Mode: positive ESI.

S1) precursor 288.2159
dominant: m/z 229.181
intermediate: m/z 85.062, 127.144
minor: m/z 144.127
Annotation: Tentative composition C15H30NO4+. Class: Fatty Acyls. A better scan would help confirm this. (p = 0.90). Eluted at 10.3 min.
Annotated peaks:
229.181 = C13H25O3+

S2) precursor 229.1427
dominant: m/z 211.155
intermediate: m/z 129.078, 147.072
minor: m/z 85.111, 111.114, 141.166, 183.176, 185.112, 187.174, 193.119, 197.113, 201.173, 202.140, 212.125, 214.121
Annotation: Ion formula C12H21O4+; adduct and structure open. A better scan would help confirm this. Some main peaks are unassigned, so the spectrum may be mixed. Eluted at 10.4 min.

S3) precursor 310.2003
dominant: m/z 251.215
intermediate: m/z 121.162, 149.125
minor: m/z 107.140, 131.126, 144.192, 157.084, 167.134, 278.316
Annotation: Tentative composition C15H29NNaO4+. Another ion of the same compound would help confirm this. Some main peaks are unassigned, so the spectrum may be mixed. Eluted at 10.4 min.

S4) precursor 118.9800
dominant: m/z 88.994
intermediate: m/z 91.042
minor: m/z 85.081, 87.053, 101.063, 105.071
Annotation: Reads as inorganic or metal-containing ion. A better scan would help confirm this. (p = 0.78). Eluted at 10.4 min.

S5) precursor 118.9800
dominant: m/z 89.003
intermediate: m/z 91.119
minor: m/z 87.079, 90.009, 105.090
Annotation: Reads as inorganic or metal-containing ion. A better scan would help confirm this. (p = 0.78). Eluted at 10.4 min.

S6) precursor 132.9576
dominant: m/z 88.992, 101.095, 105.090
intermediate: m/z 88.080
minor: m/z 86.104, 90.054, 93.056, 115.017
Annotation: Reads as inorganic or metal-containing ion. A better scan would help confirm this. (p = 0.78). Eluted at 10.4 min.

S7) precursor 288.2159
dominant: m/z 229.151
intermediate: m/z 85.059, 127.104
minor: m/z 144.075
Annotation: Tentative composition C15H30NO4+. A better scan would help confirm this. Some main peaks are unassigned, so the spectrum may be mixed. Eluted at 10.4 min.

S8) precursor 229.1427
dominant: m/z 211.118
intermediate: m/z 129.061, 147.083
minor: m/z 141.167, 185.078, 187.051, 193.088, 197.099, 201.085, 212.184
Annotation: Tentative composition C12H21O4+. A better scan would help confirm this. Some main peaks are unassigned, so the spectrum may be mixed. Eluted at 10.4 min.

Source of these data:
Organism or sample type: Homo sapiens
Instrument: LTQ Orbitrap Velos (Thermo Scientific)
This injection: material: maternal plasma
Title: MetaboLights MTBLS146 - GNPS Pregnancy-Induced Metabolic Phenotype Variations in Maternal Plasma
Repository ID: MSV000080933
